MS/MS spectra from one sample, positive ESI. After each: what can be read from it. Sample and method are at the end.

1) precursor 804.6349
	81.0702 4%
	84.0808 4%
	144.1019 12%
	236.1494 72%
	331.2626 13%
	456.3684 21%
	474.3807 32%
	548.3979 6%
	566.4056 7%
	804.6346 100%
Fragments with one fitting formula: 84.0808 C5H10N+, 81.0702 C6H9+. RT = 661 s

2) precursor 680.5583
	115.0867 100% (C5H11N2O+)
	116.0706 35% (C5H10NO2+)
	127.0865 5% (C6H11N2O+)
	133.0971 18% (C5H13N2O2+)
	172.1081 14% (C7H14N3O2+)
	237.2209 5% (C16H29O+)
	266.2472 6% (C17H32NO+)
	369.3107 5% (C21H41N2O3+)
	426.3311 9% (C23H44N3O4+)
	680.5544 67% (precursor)
Best ion formula, uncertain: C39H74N3O6+. RT = 592 s

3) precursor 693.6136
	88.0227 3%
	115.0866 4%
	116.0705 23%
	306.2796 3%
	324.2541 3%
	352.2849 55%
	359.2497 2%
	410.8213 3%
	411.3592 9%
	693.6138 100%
Formula candidates: C42H81N2O5+ (80% of fragment height). Under C42H81N2O5+: peaks explained: 411.3592 C24H47N2O3+, 352.2849 C21H38NO3+, 324.2541 C19H34NO3+, 306.2796 C20H36NO+, 116.0705 C5H10NO2+, 115.0866 C5H11N2O+. RT = 688 s

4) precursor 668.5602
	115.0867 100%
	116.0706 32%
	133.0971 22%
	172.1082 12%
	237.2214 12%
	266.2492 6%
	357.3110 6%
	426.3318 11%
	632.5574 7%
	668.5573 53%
Fragments with one fitting formula: 133.0971 C5H13N2O2+, 116.0706 C5H10NO2+, 115.0867 C5H11N2O+. RT = 595 s

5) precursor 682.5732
	109.1015 5% (C8H13+)
	115.0866 100% (C5H11N2O+)
	116.0706 40% (C5H10NO2+)
	133.0974 22% (C5H13N2O2+)
	172.1075 15% (C7H14N3O2+)
	280.2630 9% (C18H34NO+)
	308.2586 10% (C19H34NO2+)
	357.3118 6% (C20H41N2O3+)
	440.3491 7% (C24H46N3O4+)
	682.5712 58% (precursor)
Ion C39H76N3O6+, likely [M+H]+ of C39H75N3O6; structure open. Likely class: Carboxylic acids and derivatives. RT = 616 s.
Structure candidates for C39H75N3O6 [M+H]+, most likely first: 0.21 CC(C)CCCCCCCCCCCC(=O)OC(CCCCCCCCCCCC(C)C)CC(=O)NCC(=O)NC(CCCN)C(=O)O (in silico) | 0.79 none of these

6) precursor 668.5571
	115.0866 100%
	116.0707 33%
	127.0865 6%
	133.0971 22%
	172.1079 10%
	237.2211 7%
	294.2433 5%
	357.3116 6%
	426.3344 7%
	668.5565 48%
Fragments with one fitting formula: 172.1079 C7H14N3O2+, 133.0971 C5H13N2O2+, 116.0707 C5H10NO2+, 115.0866 C5H11N2O+. Formula candidates: C38H74N3O6+ (95% of fragment height). RT = 588 s

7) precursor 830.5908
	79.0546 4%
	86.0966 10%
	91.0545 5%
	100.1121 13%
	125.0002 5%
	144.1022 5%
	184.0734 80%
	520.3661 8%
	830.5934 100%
Fragments with one fitting formula: 144.1022 C7H14NO2+, 100.1121 C6H14N+, 91.0545 C7H7+, 86.0966 C5H12N+. RT = 579 s

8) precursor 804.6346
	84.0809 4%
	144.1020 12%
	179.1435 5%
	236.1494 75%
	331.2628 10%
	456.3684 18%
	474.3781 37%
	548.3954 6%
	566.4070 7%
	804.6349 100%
Fragments with one fitting formula: 144.1020 C7H14NO2+, 84.0809 C5H10N+. RT = 653 s

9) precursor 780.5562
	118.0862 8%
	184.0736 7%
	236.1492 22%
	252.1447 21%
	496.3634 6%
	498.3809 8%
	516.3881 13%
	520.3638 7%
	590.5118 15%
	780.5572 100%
Best ion formula, uncertain: C44H79NO8P+. This scan alone may not settle the call. RT = 590 s

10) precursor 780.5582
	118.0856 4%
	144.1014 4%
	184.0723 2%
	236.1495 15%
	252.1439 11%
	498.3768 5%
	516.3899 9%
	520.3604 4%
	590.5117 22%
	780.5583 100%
Best ion formula, uncertain: C44H79NO8P+. This scan alone may not settle the call. RT = 588 s

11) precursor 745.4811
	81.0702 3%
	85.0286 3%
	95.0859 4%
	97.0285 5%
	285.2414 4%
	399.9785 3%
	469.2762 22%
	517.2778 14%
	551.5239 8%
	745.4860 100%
Fragments with one fitting formula: 97.0285 C5H5O2+, 95.0859 C7H11+, 85.0286 C4H5O2+, 81.0702 C6H9+. RT = 578 s

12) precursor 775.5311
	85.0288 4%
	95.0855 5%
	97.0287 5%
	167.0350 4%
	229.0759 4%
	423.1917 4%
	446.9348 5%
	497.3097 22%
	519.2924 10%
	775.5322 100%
Fragments with one fitting formula: 97.0287 C5H5O2+, 95.0855 C7H11+, 85.0288 C4H5O2+. RT = 654 s

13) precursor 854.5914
	85.0285 6% (C4H5O2+)
	113.0596 7% (C6H9O2+)
	268.8186 4%
	437.2654 9% (C26H38NaO4+)
	465.2956 12% (C28H42NaO4+)
	547.2669 5%
	767.5209 100%
	780.5429 6%
	854.5941 44% (precursor)
Best ion formula, uncertain: C52H81NNaO7+. RT = 616 s

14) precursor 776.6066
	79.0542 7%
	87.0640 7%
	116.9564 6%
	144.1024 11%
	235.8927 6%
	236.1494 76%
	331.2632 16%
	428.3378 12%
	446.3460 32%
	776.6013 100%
Fragments with one fitting formula: 144.1024 C7H14NO2+, 79.0542 C6H7+. RT = 583 s

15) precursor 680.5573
	115.0867 100% (C5H11N2O+)
	116.0707 36% (C5H10NO2+)
	127.0865 5% (C6H11N2O+)
	133.0972 24% (C5H13N2O2+)
	172.1079 15% (C7H14N3O2+)
	237.2219 4% (C16H29O+)
	280.2635 4% (C18H34NO+)
	426.3344 5%
	680.5565 53% (precursor)
Best ion formula, uncertain: C39H74N3O6+. RT = 585 s

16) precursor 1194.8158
	107.0495 19% (C7H7O+ hydroxybenzyl)
	149.0601 11% (C9H9O2+)
	163.1114 39% (C11H15O+)
	219.1742 100% (C15H23O+ (piece *Cc1cc(C(C)(C)C)c(O)c(C(C)(C)C)c1))
	415.1732 14% (C23H27O7+)
	563.2261 53%
	619.2885 28%
	675.3552 21% (C40H51O9+)
	729.2882 24% (C41H45O12+)
	731.4175 19% (C44H59O9+)
[M+NH4]+ of C73H108O12, probably Antioxidant 1010, CC(C)(C)c1cc(CCC(=O)OCC(COC(=O)CCc2cc(C(C)(C)C)c(O)c(C(C)(C)C)c2)(COC(=O)CCc2cc(C(C)(C)C)c(O)c(C(C)(C)C)c2)COC(=O)CCc2cc(C(C)(C)C)c(O)c(C(C)(C)C)c2)cc(C(C)(C)C)c1O. RT = 662 s.
Structure candidates for C73H108O12 [M+NH4]+, most likely first: 0.84 Antioxidant 1010, CC(C)(C)c1cc(CCC(=O)OCC(COC(=O)CCc2cc(C(C)(C)C)c(O)c(C(C)(C)C)c2)(COC(=O)CCc2cc(C(C)(C)C)c(O)c(C(C)(C)C)c2)COC(=O)CCc2cc(C(C)(C)C)c(O)c(C(C)(C)C)c2)cc(C(C)(C)C)c1O | 0.16 none of these

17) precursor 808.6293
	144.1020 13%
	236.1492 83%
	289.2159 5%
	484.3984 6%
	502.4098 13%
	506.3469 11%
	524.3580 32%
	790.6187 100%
Mass differences fit H2O to 790.6187. Fragments with one fitting formula: 144.1020 C7H14NO2+. RT = 612 s

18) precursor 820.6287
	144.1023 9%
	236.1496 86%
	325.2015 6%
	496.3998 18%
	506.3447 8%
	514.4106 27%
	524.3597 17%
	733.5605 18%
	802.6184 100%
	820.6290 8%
Mass differences fit H2O to 802.6184. Fragments with one fitting formula: 144.1023 C7H14NO2+. RT = 590 s

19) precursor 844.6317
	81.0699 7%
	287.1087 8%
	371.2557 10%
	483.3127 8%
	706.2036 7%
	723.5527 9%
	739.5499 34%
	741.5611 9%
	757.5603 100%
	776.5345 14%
Fragments with one fitting formula: 81.0699 C6H9+. RT = 649 s

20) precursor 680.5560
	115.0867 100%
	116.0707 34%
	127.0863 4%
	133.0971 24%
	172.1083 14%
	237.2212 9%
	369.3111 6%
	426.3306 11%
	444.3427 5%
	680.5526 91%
Fragments with one fitting formula: 133.0971 C5H13N2O2+, 116.0707 C5H10NO2+, 115.0867 C5H11N2O+. RT = 594 s

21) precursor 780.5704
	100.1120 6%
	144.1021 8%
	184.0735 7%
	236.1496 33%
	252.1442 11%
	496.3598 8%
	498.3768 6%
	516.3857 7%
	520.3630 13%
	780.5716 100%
Fragments with one fitting formula: 144.1021 C7H14NO2+, 100.1120 C6H14N+. RT = 585 s

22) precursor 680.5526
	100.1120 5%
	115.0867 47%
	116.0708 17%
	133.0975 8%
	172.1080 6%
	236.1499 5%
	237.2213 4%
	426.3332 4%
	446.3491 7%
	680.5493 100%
Fragments with one fitting formula: 172.1080 C7H14N3O2+, 133.0975 C5H13N2O2+, 116.0708 C5H10NO2+, 115.0867 C5H11N2O+, 100.1120 C6H14N+. RT = 598 s

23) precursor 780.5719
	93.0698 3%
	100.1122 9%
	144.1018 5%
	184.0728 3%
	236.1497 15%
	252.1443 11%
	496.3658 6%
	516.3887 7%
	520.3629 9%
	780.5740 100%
Fragments with one fitting formula: 100.1122 C6H14N+, 93.0698 C7H9+. RT = 579 s

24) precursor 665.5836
	83.0857 4% (C6H11+)
	95.0854 3% (C7H11+)
	97.1012 3% (C7H13+)
	116.0706 22% (C5H10NO2+)
	237.2220 4% (C16H29O+)
	324.2536 2% (C19H34NO3+)
	350.2687 11% (C21H36NO3+)
	352.2845 44% (C21H38NO3+)
	411.3579 6% (C24H47N2O3+)
	665.5825 100% (precursor)
Best ion formula, uncertain: C40H77N2O5+. RT = 617 s.
Structure candidates for C40H76N2O5 [M+H]+, most likely first: 0.15 CCCCCCC=CCCCCCCCC(=O)OC(CCCCCCCCCC)CCCCCCCC(=O)NC(CCCN)C(=O)O | 0.08 CCCCCCCCCCCCCC(CC(=O)NC(CCCN)C(=O)O)OC(=O)CCCCCCCCCC1CC1CCCCCC | 0.06 CCCCCCCCCC=CCCCCCCCC(=O)OC(CCCCCCCC)CCCCCCC(=O)NC(CCCN)C(=O)O | 0.71 none of these

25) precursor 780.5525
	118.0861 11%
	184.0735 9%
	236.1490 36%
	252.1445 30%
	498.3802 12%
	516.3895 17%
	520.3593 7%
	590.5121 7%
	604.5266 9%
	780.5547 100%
Best ion formula, uncertain: C44H79NO8P+. This scan alone may not settle the call. RT = 590 s

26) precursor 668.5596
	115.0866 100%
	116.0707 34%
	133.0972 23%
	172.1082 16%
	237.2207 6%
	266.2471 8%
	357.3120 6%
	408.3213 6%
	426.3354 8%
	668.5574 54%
Fragments with one fitting formula: 133.0972 C5H13N2O2+, 116.0707 C5H10NO2+, 115.0866 C5H11N2O+. RT = 583 s

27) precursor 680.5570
	115.0867 100% (C5H11N2O+)
	116.0706 34% (C5H10NO2+)
	127.0866 6% (C6H11N2O+)
	133.0973 25% (C5H13N2O2+)
	172.1079 15% (C7H14N3O2+)
	280.2638 5% (C18H34NO+)
	308.2589 4% (C19H34NO2+)
	355.2941 6% (C20H39N2O3+)
	440.3485 11% (C24H46N3O4+)
	680.5567 56% (precursor)
Best ion formula, uncertain: C39H74N3O6+. RT = 580 s

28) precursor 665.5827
	116.0706 25% (C5H10NO2+)
	237.2194 5%
	254.1308 4%
	279.7693 3%
	350.2691 12% (C21H36NO3+)
	352.2840 51% (C21H38NO3+)
	582.0190 5%
	665.5820 100% (precursor)
Best ion formula, uncertain: C40H77N2O5+. RT = 622 s

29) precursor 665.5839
	83.0856 5% (C6H11+)
	97.1014 4% (C7H13+)
	116.0707 25% (C5H10NO2+)
	121.1012 3% (C9H13+)
	237.2215 5% (C16H29O+)
	306.2793 3% (C20H36NO+)
	324.2539 5% (C19H34NO3+)
	352.2849 50% (C21H38NO3+)
	411.3591 5% (C24H47N2O3+)
	665.5831 100% (precursor)
Best ion formula, uncertain: C40H77N2O5+. RT = 606 s.
Structure candidates for C40H76N2O5 [M+H]+, most likely first: 0.15 CCCCCCC=CCCCCCCCC(=O)OC(CCCCCCCCCC)CCCCCCCC(=O)NC(CCCN)C(=O)O | 0.08 CCCCCCCCCCCCCC(CC(=O)NC(CCCN)C(=O)O)OC(=O)CCCCCCCCCC1CC1CCCCCC | 0.06 CCCCCCCCCC=CCCCCCCCC(=O)OC(CCCCCCCC)CCCCCCC(=O)NC(CCCN)C(=O)O | 0.71 none of these

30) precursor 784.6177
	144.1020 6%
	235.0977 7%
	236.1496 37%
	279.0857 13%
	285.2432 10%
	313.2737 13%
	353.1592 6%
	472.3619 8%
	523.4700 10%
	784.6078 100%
Fragments with one fitting formula: 144.1020 C7H14NO2+. RT = 684 s

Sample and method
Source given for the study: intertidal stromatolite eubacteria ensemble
Instrument: Q Exactive
Preparation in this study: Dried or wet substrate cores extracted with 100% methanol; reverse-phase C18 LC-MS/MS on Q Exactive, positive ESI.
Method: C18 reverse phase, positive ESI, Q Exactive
Time: day 1
Core depth: top
Material: stromatolite substrate core
Extract: methanol (100%)
Setting: Lower of pool
Title: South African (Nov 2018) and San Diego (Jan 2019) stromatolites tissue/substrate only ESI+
